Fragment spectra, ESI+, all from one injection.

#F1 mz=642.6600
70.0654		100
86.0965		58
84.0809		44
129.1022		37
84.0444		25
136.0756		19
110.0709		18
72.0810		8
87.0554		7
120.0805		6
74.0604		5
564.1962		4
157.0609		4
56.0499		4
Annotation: Fragments with one fitting formula: 136.0756 C8H10NO+, 129.1022 C6H13N2O+, 110.0709 C5H8N3+, 86.0965 C5H12N+, 84.0809 C5H10N+, 84.0444 C4H6NO+, 72.0810 C4H10N+, 70.0654 C4H8N+. Elutes at 3.7 min.

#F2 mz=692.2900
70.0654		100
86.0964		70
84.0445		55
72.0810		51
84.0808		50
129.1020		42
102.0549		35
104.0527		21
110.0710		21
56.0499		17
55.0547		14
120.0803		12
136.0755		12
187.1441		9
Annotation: Fragments with one fitting formula: 129.1020 C6H13N2O+, 110.0710 C5H8N3+, 102.0549 C4H8NO2+, 86.0964 C5H12N+, 84.0808 C5H10N+, 84.0445 C4H6NO+, 72.0810 C4H10N+, 70.0654 C4H8N+. Elutes at 3.8 min.

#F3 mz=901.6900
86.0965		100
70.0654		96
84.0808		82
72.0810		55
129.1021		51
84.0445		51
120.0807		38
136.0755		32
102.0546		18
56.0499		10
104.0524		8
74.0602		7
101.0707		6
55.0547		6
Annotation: Fragments with one fitting formula: 136.0755 C8H10NO+, 129.1021 C6H13N2O+, 120.0807 C8H10N+, 86.0965 C5H12N+, 84.0808 C5H10N+, 84.0445 C4H6NO+, 72.0810 C4H10N+, 70.0654 C4H8N+. Elutes at 4.3 min.

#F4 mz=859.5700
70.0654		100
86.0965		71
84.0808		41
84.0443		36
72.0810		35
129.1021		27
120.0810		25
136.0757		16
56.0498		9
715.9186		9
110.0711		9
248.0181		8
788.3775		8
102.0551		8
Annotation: Fragments with one fitting formula: 136.0757 C8H10NO+, 129.1021 C6H13N2O+, 120.0810 C8H10N+, 86.0965 C5H12N+, 84.0808 C5H10N+, 84.0443 C4H6NO+, 72.0810 C4H10N+, 70.0654 C4H8N+. Elutes at 4.4 min.

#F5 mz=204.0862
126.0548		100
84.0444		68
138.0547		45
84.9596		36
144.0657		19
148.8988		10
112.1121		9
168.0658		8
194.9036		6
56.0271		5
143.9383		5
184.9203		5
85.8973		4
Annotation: Neutral losses: C2H4O2 to 144.0657. Likely N-acetylglucosamine, CC(=O)NC1C(O)OC(CO)C(O)C1O or a close isomer (C8H15NO6, [M+H-H2O]+). Likely class: Organooxygen compounds. (p = 0.75). Elutes at 4.7 min.
Chance of each structure for C8H15NO6 [M+H-H2O]+: N-acetylglucosamine, CC(=O)NC1C(O)OC(CO)C(O)C1O (0.44); N-Acetyl-D-Mannosamine, CC(=O)NC(C=O)C(O)C(O)C(O)CO (0.05); none of these (0.51)

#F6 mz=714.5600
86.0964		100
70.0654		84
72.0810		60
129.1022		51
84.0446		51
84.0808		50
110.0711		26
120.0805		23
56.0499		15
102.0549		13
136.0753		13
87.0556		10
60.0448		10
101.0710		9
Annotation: Fragments with one fitting formula: 129.1022 C6H13N2O+, 120.0805 C8H10N+, 110.0711 C5H8N3+, 86.0964 C5H12N+, 84.0808 C5H10N+, 84.0446 C4H6NO+, 72.0810 C4H10N+, 70.0654 C4H8N+. Elutes at 4.9 min.

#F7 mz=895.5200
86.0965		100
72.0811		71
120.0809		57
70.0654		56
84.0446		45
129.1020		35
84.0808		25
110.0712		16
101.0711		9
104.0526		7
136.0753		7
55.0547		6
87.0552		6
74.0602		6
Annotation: Fragments with one fitting formula: 129.1020 C6H13N2O+, 120.0809 C8H10N+, 110.0712 C5H8N3+, 86.0965 C5H12N+, 84.0808 C5H10N+, 84.0446 C4H6NO+, 72.0811 C4H10N+, 70.0654 C4H8N+. Elutes at 5.1 min.

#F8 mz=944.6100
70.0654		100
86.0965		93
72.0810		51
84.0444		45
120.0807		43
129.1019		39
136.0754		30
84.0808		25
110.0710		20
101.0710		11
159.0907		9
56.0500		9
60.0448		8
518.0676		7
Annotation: Fragments with one fitting formula: 136.0754 C8H10NO+, 129.1019 C6H13N2O+, 120.0807 C8H10N+, 86.0965 C5H12N+, 84.0808 C5H10N+, 84.0444 C4H6NO+, 72.0810 C4H10N+, 70.0654 C4H8N+. Elutes at 5.4 min.

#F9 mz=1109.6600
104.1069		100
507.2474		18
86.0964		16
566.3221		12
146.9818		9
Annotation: Fragments with one fitting formula: 104.1069 C5H14NO+, 86.0964 C5H12N+. Elutes at 6.0 min.

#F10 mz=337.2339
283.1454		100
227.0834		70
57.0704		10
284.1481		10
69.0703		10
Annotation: Fragments with one fitting formula: 69.0703 C5H9+, 57.0704 C4H9+. Elutes at 6.8 min.

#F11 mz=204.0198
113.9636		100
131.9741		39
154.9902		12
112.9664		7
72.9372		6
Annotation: Reads as inorganic or metal-containing ion. (p = 0.80). Elutes at 8.3 min.

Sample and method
Organism: Mus musculus
MS platform: Q Exactive
Preparation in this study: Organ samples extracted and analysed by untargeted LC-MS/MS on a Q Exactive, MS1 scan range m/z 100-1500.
Sample: material: brain; sex: female
Dataset: ABX 3D Mouse Plates 22-28
Tags: 3DMouse
